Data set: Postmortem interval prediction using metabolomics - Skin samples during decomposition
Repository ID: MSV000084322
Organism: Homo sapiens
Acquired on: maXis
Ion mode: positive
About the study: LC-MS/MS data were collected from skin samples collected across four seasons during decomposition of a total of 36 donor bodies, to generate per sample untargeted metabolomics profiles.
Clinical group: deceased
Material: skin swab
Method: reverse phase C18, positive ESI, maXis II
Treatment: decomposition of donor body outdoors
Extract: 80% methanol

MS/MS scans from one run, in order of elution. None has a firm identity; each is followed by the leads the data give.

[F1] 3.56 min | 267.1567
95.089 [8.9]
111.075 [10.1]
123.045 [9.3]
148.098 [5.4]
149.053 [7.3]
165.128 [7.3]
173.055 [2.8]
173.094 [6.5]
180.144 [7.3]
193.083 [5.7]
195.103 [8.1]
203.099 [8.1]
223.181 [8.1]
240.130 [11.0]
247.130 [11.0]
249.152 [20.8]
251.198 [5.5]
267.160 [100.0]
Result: Ion formula probably C15H23O4+. This scan alone may not settle the call.

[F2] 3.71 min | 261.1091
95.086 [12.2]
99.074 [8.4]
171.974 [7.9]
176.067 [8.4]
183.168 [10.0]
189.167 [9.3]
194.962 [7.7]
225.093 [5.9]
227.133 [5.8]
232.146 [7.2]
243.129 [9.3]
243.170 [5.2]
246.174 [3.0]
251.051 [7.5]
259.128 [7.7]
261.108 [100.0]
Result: Ion formula probably C13H18NaO4+. Another ion of the same compound would help confirm this.

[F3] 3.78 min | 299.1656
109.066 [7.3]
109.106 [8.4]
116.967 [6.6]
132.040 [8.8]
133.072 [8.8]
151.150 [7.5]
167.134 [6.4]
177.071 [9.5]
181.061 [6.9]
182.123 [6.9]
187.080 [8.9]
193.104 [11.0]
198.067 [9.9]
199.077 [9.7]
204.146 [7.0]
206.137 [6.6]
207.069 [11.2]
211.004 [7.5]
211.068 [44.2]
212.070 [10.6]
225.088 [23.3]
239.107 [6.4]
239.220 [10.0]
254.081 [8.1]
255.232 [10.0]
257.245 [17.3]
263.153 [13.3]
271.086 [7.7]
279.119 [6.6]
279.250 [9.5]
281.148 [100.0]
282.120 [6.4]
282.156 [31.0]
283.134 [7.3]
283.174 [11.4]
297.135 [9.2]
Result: Ion formula probably C19H23O3+. This scan alone may not settle the call. Much of the strong signal is not assigned to this ion.

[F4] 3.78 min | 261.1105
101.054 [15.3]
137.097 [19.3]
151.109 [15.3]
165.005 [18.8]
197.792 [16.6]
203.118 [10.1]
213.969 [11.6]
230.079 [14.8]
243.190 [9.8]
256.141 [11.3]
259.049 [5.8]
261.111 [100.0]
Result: Ion formula probably C13H18NaO4+. Another ion of the same compound would help confirm this.

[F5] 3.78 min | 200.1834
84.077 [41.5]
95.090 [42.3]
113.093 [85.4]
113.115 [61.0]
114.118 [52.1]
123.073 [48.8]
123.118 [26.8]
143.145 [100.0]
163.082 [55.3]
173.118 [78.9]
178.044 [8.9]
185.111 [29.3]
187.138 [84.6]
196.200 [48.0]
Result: No confident match or formula.

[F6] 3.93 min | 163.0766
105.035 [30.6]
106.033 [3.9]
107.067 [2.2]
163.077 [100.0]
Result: Ion C10H11O2+, likely [M+H]+ of C10H10O2; structure open. This scan alone may not settle the call.
Possible structures for C10H10O2 [M+H]+ (probability): Allyl benzoate, C=CCOC(=O)c1ccccc1 (28%); Benzoylacetone, CC(=O)CC(=O)c1ccccc1 (8%); cyclopropyl benzoate, O=C(OC1CC1)c1ccccc1 (3%); other (61%)
Peak assignments: 163.077: precursor; 105.035: C7H5O+

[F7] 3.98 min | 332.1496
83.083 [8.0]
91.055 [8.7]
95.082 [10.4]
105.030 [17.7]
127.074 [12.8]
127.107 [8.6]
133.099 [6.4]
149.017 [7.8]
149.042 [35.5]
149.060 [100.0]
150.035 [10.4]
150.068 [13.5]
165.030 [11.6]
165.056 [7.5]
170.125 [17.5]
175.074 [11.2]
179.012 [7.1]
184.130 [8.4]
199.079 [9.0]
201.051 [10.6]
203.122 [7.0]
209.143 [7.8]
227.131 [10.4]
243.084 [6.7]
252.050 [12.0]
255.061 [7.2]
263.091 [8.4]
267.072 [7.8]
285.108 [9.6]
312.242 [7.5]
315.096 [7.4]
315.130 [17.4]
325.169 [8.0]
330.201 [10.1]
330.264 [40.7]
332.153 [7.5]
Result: Ion formula probably C18H22NO5+.

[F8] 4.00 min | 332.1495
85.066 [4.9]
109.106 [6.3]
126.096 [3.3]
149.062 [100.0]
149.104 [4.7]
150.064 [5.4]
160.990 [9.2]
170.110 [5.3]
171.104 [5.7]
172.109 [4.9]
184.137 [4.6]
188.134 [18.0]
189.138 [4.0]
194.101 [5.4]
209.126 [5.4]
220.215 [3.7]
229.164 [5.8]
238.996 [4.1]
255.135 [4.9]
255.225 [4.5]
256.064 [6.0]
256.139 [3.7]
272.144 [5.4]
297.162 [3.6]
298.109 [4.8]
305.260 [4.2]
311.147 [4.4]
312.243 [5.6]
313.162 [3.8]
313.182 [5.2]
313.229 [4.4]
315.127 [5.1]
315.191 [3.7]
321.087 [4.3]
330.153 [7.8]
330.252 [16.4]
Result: Ion formula probably C18H22NO5+. This scan alone may not settle the call. Much of the strong signal is not assigned to this ion.

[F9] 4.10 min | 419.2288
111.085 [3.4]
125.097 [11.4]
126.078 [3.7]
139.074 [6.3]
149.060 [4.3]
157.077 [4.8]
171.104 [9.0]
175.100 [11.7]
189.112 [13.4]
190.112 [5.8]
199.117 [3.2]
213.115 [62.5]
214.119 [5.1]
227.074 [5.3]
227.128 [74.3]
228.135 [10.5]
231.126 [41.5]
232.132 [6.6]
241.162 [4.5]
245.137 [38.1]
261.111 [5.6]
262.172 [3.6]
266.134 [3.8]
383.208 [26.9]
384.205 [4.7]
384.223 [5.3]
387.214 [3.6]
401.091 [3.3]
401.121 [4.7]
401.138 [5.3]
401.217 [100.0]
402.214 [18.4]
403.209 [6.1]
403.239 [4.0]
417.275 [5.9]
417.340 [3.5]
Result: Ion formula probably C20H35O9+.
Peak assignments: 401.217: C20H33O8+; 383.208: C20H31O7+; 245.137: C12H21O5+; 241.162: C17H21O+; 227.128: C12H19O4+; 227.074: C7H15O8+; 189.112: C9H17O4+; 149.060: C9H9O2+; 139.074: C8H11O2+; 125.097: C8H13O+

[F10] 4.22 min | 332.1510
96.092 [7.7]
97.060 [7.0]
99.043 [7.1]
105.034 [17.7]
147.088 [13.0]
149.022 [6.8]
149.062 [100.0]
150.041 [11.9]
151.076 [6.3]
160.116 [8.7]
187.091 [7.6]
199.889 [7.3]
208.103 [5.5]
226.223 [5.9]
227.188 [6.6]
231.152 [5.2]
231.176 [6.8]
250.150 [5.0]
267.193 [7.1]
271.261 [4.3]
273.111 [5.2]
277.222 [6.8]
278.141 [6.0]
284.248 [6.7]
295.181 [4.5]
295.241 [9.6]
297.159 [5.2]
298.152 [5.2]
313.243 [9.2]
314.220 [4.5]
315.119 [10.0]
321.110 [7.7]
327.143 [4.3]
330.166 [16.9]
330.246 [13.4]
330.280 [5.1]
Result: Ion formula C18H22NO5+; adduct and structure open. This scan alone may not settle the call. Much of the strong signal is not assigned to this ion.

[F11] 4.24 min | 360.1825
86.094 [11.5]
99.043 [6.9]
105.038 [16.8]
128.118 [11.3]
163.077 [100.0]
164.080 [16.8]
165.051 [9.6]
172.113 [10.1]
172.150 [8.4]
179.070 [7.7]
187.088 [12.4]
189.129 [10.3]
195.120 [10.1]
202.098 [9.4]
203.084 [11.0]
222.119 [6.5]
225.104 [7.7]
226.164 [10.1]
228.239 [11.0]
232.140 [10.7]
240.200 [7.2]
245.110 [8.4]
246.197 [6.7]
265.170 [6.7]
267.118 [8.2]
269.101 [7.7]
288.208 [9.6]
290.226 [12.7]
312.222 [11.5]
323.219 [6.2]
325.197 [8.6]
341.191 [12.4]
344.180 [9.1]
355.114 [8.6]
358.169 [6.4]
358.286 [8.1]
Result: Ion formula probably C20H26NO5+. This scan alone may not settle the call.

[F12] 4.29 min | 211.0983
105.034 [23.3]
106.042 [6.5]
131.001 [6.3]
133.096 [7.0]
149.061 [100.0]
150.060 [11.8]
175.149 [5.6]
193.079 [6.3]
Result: [M+H]+ of C11H14O4, probably 2-(2-Hydroxyethoxy)ethyl benzoate, O=C(OCCOCCO)c1ccccc1. Class: Benzene and substituted derivatives.
Possible structures for C11H14O4 [M+H]+ (probability): 2-(2-Hydroxyethoxy)ethyl benzoate, O=C(OCCOCCO)c1ccccc1 (74%); other (26%)
Peak assignments: 149.061: C9H9O2+ (*CCOC(=O)c1ccccc1); 105.034: C7H5O+ benzoyl

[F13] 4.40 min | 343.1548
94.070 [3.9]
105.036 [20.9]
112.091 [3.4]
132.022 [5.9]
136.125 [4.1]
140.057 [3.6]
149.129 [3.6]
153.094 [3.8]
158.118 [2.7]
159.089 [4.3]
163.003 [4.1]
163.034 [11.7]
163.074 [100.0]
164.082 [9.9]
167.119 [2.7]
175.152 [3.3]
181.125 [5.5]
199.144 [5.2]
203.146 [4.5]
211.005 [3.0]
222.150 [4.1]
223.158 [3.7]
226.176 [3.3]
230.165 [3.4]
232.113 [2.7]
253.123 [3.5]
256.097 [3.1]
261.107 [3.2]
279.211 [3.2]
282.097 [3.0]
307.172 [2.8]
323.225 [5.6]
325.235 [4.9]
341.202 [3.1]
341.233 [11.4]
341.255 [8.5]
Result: [M+H]+ of C20H22O5; best candidate, uncertain: Di(propylene glycol) dibenzoate, CC(COCC(C)OC(=O)c1ccccc1)OC(=O)c1ccccc1.
Possible structures for C20H22O5 [M+H]+ (probability): Di(propylene glycol) dibenzoate, CC(COCC(C)OC(=O)c1ccccc1)OC(=O)c1ccccc1 (60%); 2-(2-benzoyloxypropoxy)propyl benzoate, CC(COC(=O)c1ccccc1)OCC(C)OC(=O)c1ccccc1 (9%); 3-(3-benzoyloxypropoxy)propyl benzoate, O=C(OCCCOCCCOC(=O)c1ccccc1)c1ccccc1 (5%); other (26%)
Peak assignments: 163.074: C10H11O2+

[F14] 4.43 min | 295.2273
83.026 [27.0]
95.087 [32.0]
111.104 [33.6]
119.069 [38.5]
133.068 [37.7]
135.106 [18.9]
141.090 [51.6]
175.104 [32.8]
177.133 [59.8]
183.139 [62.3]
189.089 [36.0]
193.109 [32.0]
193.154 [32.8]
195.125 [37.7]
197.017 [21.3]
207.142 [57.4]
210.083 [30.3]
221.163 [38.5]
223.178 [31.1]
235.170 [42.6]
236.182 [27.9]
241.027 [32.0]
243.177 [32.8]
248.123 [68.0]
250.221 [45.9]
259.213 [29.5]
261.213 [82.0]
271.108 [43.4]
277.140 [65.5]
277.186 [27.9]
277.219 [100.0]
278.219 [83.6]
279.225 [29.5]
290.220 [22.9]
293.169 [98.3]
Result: Ion formula probably C18H31O3+. Much of the strong signal is not assigned to this ion.

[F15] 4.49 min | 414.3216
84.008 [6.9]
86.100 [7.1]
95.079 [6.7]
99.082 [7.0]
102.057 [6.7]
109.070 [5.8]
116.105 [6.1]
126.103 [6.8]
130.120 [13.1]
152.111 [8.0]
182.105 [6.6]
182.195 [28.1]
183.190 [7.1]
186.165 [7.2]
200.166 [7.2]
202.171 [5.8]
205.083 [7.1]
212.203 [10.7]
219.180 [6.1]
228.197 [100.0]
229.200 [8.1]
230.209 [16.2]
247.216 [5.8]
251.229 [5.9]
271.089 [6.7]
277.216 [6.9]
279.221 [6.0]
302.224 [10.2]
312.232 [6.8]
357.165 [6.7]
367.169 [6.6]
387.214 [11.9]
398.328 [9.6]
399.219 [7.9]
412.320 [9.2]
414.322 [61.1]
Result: Ion formula probably C23H44NO5+. This scan alone may not settle the call.
Peak assignments: 414.322: precursor; 312.232: C21H30NO+; 230.209: C13H28NO2+; 228.197: C13H26NO2+; 212.203: C13H26NO+; 200.166: C11H22NO2+; 116.105: C6H14NO+; 102.057: C4H8NO2+; 99.082: C6H11O+; 84.008: C3H2NO2+

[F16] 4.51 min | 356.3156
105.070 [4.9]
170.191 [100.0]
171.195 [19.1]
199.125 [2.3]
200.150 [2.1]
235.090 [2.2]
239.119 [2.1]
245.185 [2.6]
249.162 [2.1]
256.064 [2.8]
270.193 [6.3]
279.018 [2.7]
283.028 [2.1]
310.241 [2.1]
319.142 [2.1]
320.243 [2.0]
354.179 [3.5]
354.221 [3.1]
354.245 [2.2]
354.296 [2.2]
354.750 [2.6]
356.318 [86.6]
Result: Ion formula probably C21H42NO3+.
Possible structures for C21H41NO3 [M+H]+ (probability): 3-[[(Z)-2-hydroxyoct-2-enyl]-dipentylazaniumyl]propanoate, CCCCCC=C(O)C[N+](CCCCC)(CCCCC)CCC(=O)[O-] (4%); 3-[2-hydroxyoct-7-enyl(dipentyl)azaniumyl]propanoate, C=CCCCCC(O)C[N+](CCCCC)(CCCCC)CCC(=O)[O-] (4%); 2-[[(Z)-2-hydroxyoct-2-enyl]-dipentylazaniumyl]propanoate, CCCCCC=C(O)C[N+](CCCCC)(CCCCC)C(C)C(=O)[O-] (3%); other (89%)
Peak assignments: 356.318: precursor; 170.191: C11H24N+; 105.070: C8H9+
